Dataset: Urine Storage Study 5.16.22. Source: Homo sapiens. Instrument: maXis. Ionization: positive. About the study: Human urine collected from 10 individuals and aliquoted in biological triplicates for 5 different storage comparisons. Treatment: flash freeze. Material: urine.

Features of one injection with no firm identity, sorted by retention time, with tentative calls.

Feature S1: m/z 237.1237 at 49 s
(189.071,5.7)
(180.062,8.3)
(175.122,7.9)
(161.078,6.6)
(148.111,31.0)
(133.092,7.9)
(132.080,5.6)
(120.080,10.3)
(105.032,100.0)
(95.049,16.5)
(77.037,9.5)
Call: Composition C12H17N2O3+; not identified further. A better scan would help confirm this. Estimated probability 0.97.
Peak assignments: m/z 77.037 C6H5+ | m/z 95.049 C6H7O+ | m/z 105.032 C7H5O+ | m/z 120.080 C8H10N+ | m/z 132.080 C9H10N+ | m/z 175.122 C11H15N2+

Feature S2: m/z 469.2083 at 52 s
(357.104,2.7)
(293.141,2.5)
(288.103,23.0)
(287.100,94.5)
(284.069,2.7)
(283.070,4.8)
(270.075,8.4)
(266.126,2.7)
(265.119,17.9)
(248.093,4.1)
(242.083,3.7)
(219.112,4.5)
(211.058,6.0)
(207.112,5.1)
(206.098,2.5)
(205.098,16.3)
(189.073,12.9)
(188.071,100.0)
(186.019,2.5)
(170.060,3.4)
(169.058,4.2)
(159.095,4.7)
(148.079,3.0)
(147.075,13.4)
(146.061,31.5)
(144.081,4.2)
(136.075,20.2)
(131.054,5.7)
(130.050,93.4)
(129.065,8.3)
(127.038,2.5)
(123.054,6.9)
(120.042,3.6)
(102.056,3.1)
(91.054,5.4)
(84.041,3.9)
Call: Tentative composition C24H29N4O6+. A better scan would help confirm this. Estimated probability 0.74.
Peak assignments: m/z 91.054 C7H7+ | m/z 129.065 C5H9N2O2+ | m/z 130.050 C5H8NO3+ | m/z 136.075 C8H10NO+ | m/z 144.081 C10H10N+ | m/z 188.071 C11H10NO2+ | m/z 205.098 C11H13N2O2+ | m/z 207.112 C11H15N2O2+ | m/z 219.112 C12H15N2O2+ | m/z 265.119 C13H17N2O4+ | m/z 270.075 C15H12NO4+ | m/z 283.070 C15H11N2O4+

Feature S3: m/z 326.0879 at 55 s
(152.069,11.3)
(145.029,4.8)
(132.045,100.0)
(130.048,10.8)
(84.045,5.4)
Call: Likely formula C14H15NO8 ([M+H]+, ion C14H16NO8+). A better scan would help confirm this. Estimated probability 0.79.
Peak assignments: m/z 132.045 C8H6NO+ | m/z 145.029 C9H5O2+
Possible structures for C14H15NO8 [M+H]+ (probability): O=C1Nc2ccccc2C1OC1OC(C(=O)O)C(O)C(O)C1O (in silico) (16%) | Dihyroxy-1H-indole glucuronide I, O=C(O)C1OC(Oc2cc3[nH]ccc3cc2O)C(O)C(O)C1O (3%) | not listed (81%)

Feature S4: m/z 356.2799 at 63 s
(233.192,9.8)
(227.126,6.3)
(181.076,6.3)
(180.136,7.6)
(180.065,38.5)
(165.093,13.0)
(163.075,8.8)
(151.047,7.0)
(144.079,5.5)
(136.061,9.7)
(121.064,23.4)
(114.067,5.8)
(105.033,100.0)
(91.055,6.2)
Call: Fragments with one fitting formula: 121.064 C8H9O+, 105.033 C7H5O+. Often a marker: 105.033 (benzoyl); isomers are possible. No confident formula. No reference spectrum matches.

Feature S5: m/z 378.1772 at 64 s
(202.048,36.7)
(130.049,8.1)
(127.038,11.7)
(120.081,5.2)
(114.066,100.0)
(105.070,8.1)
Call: Ranked ion formulas (unconfirmed): C17H24N5O5+, score 0.72. The first would be C17H23N5O5 as [M+H]+. Assuming C17H24N5O5+: fragment formulas: 120.081 C8H10N+, 114.066 C4H8N3O+, 105.070 C8H9+. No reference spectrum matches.

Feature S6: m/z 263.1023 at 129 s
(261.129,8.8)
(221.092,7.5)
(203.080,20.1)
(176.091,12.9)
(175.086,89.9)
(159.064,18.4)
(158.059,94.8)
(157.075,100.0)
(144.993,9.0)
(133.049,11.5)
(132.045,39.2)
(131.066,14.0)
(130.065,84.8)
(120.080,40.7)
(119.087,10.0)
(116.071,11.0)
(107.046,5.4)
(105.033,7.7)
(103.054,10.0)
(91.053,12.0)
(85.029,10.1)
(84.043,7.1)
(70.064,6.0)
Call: Likely formula C13H14N2O4 ([M+H]+, ion C13H15N2O4+). Estimated probability 0.97.
Peak assignments: m/z 85.029 C4H5O2+ | m/z 91.053 C7H7+ | m/z 103.054 C8H7+ | m/z 105.033 C7H5O+ | m/z 107.046 C2H7N2O3+ | m/z 116.071 C5H10NO2+ | m/z 120.080 C8H10N+ | m/z 130.065 C9H8N+ | m/z 132.045 C8H6NO+ | m/z 158.059 C10H8NO+ | m/z 175.086 C10H11N2O+ | m/z 221.092 C11H13N2O3+
Possible structures for C13H14N2O4 [M+H]+ (probability): 2-acetamido-3-(2-oxo-1,3-dihydroindol-3-yl)propanoic acid, CC(=O)NC(CC1C(=O)Nc2ccccc21)C(=O)O (30%) | CC(=O)N1C(C(=O)O)CC2(O)c3ccccc3NC12 (15%) | not listed (55%)

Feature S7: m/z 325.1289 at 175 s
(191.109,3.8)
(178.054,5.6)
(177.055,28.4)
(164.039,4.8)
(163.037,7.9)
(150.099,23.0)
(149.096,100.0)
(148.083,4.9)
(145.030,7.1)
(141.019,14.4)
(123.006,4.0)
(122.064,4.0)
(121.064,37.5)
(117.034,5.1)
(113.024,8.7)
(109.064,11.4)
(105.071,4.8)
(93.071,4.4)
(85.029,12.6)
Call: Mass differences fit C6H8O6 to 149.096. Fragments with one fitting formula: 149.096 C10H13O+. No confident formula. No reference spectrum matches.

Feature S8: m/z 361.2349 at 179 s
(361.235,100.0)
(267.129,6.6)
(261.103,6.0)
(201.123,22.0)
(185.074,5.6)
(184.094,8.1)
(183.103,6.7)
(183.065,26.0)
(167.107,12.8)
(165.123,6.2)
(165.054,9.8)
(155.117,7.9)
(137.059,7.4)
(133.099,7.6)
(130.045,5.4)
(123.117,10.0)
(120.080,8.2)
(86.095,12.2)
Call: Fragments with one fitting formula: 167.107 C10H15O2+, 165.123 C6H17N2O3+, 123.117 C9H15+, 120.080 C8H10N+. Often a marker: 120.080 (phenylalanine immonium); isomers are possible. No confident formula. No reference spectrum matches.

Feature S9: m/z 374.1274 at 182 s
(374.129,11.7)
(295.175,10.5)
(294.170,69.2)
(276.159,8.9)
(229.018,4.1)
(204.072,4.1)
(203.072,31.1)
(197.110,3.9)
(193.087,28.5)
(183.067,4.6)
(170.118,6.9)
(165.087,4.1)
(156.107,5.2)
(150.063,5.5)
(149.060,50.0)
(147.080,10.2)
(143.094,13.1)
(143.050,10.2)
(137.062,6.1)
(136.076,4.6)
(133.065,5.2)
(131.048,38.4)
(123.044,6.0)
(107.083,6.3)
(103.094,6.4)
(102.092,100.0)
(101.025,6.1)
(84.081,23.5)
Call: [M+H]+ of C16H23NO7S; best candidate, uncertain: O=C(CCCCc1ccc(O)c(OS(=O)(=O)O)c1)N1CCC(O)CC1. Estimated probability 0.55.
Peak assignments: m/z 84.081 C5H10N+ | m/z 102.092 C5H12NO+ | m/z 123.044 C7H7O2+ | m/z 133.065 C9H9O+ | m/z 136.076 C8H10NO+ | m/z 137.062 C5H13O2S+ | m/z 147.080 C10H11O+ | m/z 149.060 C9H9O2+ | m/z 170.118 C9H16NO2+ | m/z 276.159 C16H22NO3+ | m/z 294.170 C16H24NO4+ | m/z 374.129 C16H24NO7S+ precursor
Possible structures for C16H23NO7S [M+H]+ (probability): O=C(CCCCc1ccc(O)c(OS(=O)(=O)O)c1)N1CCC(O)CC1 (55%) | not listed (45%)

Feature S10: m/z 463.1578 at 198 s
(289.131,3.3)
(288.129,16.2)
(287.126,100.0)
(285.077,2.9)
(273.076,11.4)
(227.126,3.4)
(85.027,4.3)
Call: Likely formula C21H28O10 ([M+Na]+, ion C21H28NaO10+). Estimated probability 0.85.
Peak assignments: m/z 85.027 C4H5O2+ | m/z 273.076 C15H13O5+ | m/z 287.126 C15H20NaO4+

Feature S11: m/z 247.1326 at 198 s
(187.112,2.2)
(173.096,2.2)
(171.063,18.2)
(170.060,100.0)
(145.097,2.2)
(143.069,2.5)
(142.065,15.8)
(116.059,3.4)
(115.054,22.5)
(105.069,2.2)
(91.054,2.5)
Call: Fragments with one fitting formula: 115.054 C9H7+. No confident formula. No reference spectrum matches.

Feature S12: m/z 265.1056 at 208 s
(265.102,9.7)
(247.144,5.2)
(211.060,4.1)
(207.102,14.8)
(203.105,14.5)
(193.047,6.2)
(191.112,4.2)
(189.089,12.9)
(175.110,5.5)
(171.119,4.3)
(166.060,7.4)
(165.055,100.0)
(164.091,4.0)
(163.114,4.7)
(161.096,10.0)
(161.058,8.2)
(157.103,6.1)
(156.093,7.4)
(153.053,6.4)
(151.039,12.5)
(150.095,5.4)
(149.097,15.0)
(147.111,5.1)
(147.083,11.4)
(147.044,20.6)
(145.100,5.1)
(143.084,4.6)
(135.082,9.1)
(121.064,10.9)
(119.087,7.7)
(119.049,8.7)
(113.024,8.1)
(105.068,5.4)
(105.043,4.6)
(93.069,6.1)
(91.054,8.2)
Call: Fragments with one fitting formula: 93.069 C7H9+, 91.054 C7H7+. No confident formula. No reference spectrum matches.

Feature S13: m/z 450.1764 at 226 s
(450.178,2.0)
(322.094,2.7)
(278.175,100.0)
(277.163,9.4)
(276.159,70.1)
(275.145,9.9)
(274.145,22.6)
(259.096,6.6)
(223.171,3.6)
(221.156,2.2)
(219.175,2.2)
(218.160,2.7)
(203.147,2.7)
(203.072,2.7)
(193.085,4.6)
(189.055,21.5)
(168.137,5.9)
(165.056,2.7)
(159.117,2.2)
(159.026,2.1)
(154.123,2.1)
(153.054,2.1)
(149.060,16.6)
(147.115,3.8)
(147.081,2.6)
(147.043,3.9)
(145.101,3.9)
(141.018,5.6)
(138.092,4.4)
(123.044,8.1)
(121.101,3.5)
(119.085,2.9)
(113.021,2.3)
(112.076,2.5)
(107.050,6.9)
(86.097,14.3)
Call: Likely formula C22H27NO9 ([M+H]+, ion C22H28NO9+). A better scan would help confirm this. Estimated probability 0.87.
Peak assignments: m/z 86.097 C5H12N+ | m/z 107.050 C7H7O+ | m/z 123.044 C7H7O2+ | m/z 141.018 C6H5O4+ | m/z 149.060 C9H9O2+ | m/z 189.055 C11H9O3+ | m/z 193.085 C11H13O3+ | m/z 259.096 C15H15O4+ | m/z 276.159 C16H22NO3+ | m/z 278.175 C16H24NO3+ | m/z 450.178 C22H28NO9+ precursor
Possible structures for C22H27NO9 [M+H]+ (probability): O=C(O)C1OC(Oc2cc(C=CC=CC(=O)N3CCCCC3)ccc2O)C(O)C(O)C1O (14%) | O=C(O)C1OC(Oc2ccc(C=CC=CC(=O)N3CCCCC3)cc2O)C(O)C(O)C1O (in silico) (5%) | not listed (81%)

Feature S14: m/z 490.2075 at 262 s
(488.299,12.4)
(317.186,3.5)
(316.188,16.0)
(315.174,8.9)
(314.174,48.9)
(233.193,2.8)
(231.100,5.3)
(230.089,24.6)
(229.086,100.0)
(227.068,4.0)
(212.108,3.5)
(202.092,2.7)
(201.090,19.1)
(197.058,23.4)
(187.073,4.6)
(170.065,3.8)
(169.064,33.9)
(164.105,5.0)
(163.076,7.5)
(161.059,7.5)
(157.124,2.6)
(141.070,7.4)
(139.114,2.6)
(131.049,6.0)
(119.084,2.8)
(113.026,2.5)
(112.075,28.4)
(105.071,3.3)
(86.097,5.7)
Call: Likely formula C25H31NO9 ([M+H]+, ion C25H32NO9+). Estimated probability 0.87.
Peak assignments: m/z 112.075 C6H10NO+ | m/z 131.049 C9H7O+ | m/z 141.070 C11H9+ | m/z 161.059 C10H9O2+ | m/z 169.064 C12H9O+ | m/z 229.086 C14H13O3+ | m/z 314.174 C19H24NO3+ | m/z 315.174 C23H23O+
Possible structures for C25H31NO9 [M+H]+ (probability): COc1cc(C=CC=CC=CC(=O)N2CCCCC2)ccc1OC1OC(C(=O)O)C(O)C(O)C1O (in silico) (15%) | not listed (85%)

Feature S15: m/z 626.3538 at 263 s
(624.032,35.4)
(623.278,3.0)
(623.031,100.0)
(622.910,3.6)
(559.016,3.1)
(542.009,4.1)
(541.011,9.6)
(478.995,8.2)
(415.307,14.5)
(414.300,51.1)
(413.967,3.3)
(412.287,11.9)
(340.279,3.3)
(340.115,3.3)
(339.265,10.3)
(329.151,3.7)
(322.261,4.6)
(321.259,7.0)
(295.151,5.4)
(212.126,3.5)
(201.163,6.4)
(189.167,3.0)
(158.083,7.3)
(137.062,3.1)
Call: Likely formula C32H51NO11 ([M+H]+, ion C32H52NO11+). Much of the strong signal is not assigned to this ion.

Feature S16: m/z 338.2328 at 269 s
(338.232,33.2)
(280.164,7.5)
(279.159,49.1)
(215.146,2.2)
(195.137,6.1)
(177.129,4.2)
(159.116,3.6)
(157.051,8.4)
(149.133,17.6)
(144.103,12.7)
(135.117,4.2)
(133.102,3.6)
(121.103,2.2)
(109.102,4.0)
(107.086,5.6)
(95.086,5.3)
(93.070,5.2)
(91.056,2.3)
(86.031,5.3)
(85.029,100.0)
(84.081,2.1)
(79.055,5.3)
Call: Tentative composition C19H32NO4+. This ion alone may not settle the call. Estimated probability 0.86.
Peak assignments: m/z 79.055 C6H7+ | m/z 85.029 C4H5O2+ | m/z 93.070 C7H9+ | m/z 95.086 C7H11+ | m/z 107.086 C8H11+ | m/z 135.117 C10H15+ | m/z 149.133 C11H17+ | m/z 195.137 C12H19O2+ | m/z 279.159 C16H23O4+ | m/z 338.232 C19H32NO4+ precursor
